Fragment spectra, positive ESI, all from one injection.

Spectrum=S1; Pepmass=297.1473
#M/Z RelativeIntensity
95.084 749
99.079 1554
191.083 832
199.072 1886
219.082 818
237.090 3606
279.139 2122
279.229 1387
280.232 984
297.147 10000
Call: The ion is C19H21O3+. This scan alone may not settle the call. Retention 280 s.

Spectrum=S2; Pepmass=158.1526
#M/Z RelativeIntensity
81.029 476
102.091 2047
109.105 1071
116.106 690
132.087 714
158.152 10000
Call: Precursor loses C3H6 to 116.106, C4H8 to 102.091. No formula scored well. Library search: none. Retention 249 s.

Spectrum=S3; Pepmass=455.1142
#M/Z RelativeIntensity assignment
130.016 1445 C4H5ClN3+
156.010 5142 C4H4N4OS+•
282.100 4565 C13H17ClN3O2+ loss of C6H7NO3S
283.107 1339
285.019 10000 C10H10ClN4O2S+ loss of C9H14O3
286.023 1366
287.016 4270 C15H10ClNOS+•
300.112 1927
453.242 1741
455.112 3225 C19H24ClN4O5S+ precursor
Call: C19H24ClN4O5S+; most likely C19H23ClN4O5S as [M+H]+. No structure assigned. Confidence 0.77. Retention 265 s.
Ranked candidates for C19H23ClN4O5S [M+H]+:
- 0.18 O=C(O)CCCCCCCC(=O)Nc1ccc(S(=O)(=O)Nc2ccc(Cl)nn2)cc1 (in silico)
- 0.82 none of these

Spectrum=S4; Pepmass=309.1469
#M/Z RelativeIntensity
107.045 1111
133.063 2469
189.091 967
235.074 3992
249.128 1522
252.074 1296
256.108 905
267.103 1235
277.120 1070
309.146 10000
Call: Tentative composition C20H21O3+. This scan alone may not settle the call. Retention 275 s.

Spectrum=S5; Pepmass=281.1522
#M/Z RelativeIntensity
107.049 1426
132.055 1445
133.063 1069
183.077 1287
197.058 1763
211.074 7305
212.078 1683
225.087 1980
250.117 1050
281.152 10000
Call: The ion is C19H21O2+. This scan alone may not settle the call. Retention 260 s.

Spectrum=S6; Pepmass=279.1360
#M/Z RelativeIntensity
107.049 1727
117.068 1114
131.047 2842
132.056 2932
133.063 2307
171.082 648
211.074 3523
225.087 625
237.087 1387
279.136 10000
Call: Precursor loses C5H8 to 211.074. Low-mass fragments fit 107.049 C7H7O+. No formula scored well. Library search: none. Retention 266 s.

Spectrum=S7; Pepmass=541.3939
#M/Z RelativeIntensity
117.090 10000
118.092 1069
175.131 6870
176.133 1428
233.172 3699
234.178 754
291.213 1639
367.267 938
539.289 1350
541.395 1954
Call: The ion is C27H57O10+. This scan alone may not settle the call. Retention 272 s.

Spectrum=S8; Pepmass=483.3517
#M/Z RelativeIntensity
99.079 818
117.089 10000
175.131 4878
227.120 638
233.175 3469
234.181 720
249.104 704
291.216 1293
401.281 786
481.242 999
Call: The ion is C24H51O9+. Retention 254 s.

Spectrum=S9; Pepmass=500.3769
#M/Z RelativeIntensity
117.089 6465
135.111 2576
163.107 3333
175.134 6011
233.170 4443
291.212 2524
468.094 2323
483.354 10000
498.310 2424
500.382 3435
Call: Tentative composition C24H54NO9+. This scan alone may not settle the call. Some main peaks are unassigned, so the spectrum may be mixed. Retention 254 s.

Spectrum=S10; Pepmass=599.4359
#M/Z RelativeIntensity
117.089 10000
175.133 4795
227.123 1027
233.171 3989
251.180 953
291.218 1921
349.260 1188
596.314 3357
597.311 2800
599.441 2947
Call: The ion is C30H63O11+. This scan alone may not settle the call. Some main peaks are unassigned, so the spectrum may be mixed. Retention 290 s.

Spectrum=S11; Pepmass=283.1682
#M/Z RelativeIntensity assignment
107.048 10000 C7H7O+ loss of C12H16O
108.052 865
133.064 693 C9H9O+ loss of C10H14O
147.079 670
189.126 1893
190.130 295
283.169 4988 C19H23O2+ precursor
Call: The ion is C19H23O2+. This scan alone may not settle the call. Confidence 0.91. Retention 252 s.

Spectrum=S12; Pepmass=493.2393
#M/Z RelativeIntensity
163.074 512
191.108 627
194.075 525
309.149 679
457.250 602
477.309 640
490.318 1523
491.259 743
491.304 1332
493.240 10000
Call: Tentative composition C24H38NaO9+. Another ion of the same compound would help confirm this. Retention 276 s.

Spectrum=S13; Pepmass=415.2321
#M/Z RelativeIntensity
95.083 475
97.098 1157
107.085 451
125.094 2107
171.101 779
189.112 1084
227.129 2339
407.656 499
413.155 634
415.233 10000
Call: Tentative composition C21H35O8+. This scan alone may not settle the call. Retention 249 s.

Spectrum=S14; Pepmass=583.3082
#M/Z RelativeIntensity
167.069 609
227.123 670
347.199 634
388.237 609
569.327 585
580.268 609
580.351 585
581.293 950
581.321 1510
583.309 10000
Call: The ion is C28H48NaO11+. Another ion of the same compound would help confirm this. Retention 287 s.

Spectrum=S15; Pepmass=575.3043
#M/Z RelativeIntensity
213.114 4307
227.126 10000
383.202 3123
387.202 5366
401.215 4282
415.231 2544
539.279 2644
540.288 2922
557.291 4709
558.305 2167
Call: Tentative composition C28H47O12+. This scan alone may not settle the call. Retention 283 s.

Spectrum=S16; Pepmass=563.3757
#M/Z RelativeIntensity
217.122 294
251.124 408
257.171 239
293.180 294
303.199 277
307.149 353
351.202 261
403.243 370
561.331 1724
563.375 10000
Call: The ion is C27H56NaO10+. Another ion of the same compound would help confirm this. Retention 270 s.

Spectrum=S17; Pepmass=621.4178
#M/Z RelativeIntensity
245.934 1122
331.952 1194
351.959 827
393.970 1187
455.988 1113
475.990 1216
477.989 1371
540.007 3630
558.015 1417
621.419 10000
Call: The ion is C30H62NaO11+. Another ion of the same compound would help confirm this. Some main peaks are unassigned, so the spectrum may be mixed. Retention 289 s.

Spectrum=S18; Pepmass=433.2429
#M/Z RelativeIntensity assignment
97.100 716
125.095 2749 C8H13O+
171.100 1156
189.112 1449 C9H17O4+
227.126 10000 C12H19O4+
245.138 7686 C12H21O5+ loss of C9H16O4
246.143 680
397.221 2698 C21H33O7+ loss of 2 H2O
415.232 9712 C21H35O8+ loss of H2O
416.232 1002
Call: Tentative composition C21H37O9+. Retention 251 s.

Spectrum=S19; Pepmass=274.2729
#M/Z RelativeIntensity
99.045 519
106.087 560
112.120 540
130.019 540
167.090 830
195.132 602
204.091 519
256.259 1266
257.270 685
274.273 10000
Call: The ion is C16H36NO2+. This scan alone may not settle the call. Retention 276 s.

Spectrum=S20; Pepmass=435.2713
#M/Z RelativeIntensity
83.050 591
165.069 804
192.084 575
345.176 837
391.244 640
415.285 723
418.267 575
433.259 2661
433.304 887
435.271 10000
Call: Tentative composition C23H40NaO6+. This scan alone may not settle the call. Retention 261 s.

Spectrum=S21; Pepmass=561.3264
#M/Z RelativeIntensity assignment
189.111 5356 C9H17O4+
227.125 4622
369.229 4812
373.221 10000 C19H33O7+ loss of C9H16O4
387.239 6602 C20H35O7+ loss of C8H14O4
401.216 8848 C20H33O8+ loss of C8H16O3
415.232 5903 C21H35O8+ loss of C7H14O3
525.305 5132 C28H45O9+ loss of 2 H2O
543.319 9585
544.322 4207
Call: Tentative composition C28H49O11+. Retention 288 s.

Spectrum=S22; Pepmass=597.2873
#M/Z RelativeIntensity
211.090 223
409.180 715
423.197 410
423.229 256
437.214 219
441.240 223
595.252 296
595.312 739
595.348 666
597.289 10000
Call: Tentative composition C28H46NaO12+. This scan alone may not settle the call. Retention 284 s.

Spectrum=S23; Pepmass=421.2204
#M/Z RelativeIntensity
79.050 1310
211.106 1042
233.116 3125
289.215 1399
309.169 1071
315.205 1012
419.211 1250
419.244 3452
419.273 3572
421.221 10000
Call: Tentative composition C21H34NaO7+. This scan alone may not settle the call. Retention 266 s.

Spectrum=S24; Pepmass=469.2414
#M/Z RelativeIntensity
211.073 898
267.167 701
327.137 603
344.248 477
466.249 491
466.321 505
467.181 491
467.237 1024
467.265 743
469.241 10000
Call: Tentative composition C22H38NaO9+. Another ion of the same compound would help confirm this. Retention 265 s.

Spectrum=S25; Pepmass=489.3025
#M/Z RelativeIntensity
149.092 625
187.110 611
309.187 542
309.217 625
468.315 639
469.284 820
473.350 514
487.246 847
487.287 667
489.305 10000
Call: Tentative composition C23H46NaO9+. Another ion of the same compound would help confirm this. Retention 280 s.

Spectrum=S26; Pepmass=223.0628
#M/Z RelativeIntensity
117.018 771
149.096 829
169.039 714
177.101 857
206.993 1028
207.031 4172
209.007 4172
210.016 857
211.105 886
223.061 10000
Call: Likely siloxane background ion. This scan alone may not settle the call. Confidence 0.93. Retention 254 s.

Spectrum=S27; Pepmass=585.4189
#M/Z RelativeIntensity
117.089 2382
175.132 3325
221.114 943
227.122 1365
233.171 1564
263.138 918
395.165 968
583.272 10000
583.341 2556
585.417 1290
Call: Tentative composition C29H61O11+. This scan alone may not settle the call. Some main peaks are unassigned, so the spectrum may be mixed. Retention 274 s.

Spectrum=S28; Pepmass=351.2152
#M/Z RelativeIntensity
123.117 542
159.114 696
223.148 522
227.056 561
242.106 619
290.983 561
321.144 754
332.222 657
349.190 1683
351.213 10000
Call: Low-mass fragments fit 123.117 C9H15+. No formula scored well. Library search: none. Retention 259 s.

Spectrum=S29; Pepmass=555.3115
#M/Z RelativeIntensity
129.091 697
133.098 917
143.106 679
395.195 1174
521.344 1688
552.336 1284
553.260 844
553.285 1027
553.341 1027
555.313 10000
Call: Tentative composition C27H48NaO10+. Another ion of the same compound would help confirm this. Retention 282 s.

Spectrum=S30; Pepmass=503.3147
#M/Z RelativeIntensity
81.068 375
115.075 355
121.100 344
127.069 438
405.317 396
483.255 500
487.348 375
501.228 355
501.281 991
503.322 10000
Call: Low-mass fragments fit 121.100 C9H13+. No formula scored well. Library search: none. Retention 261 s.
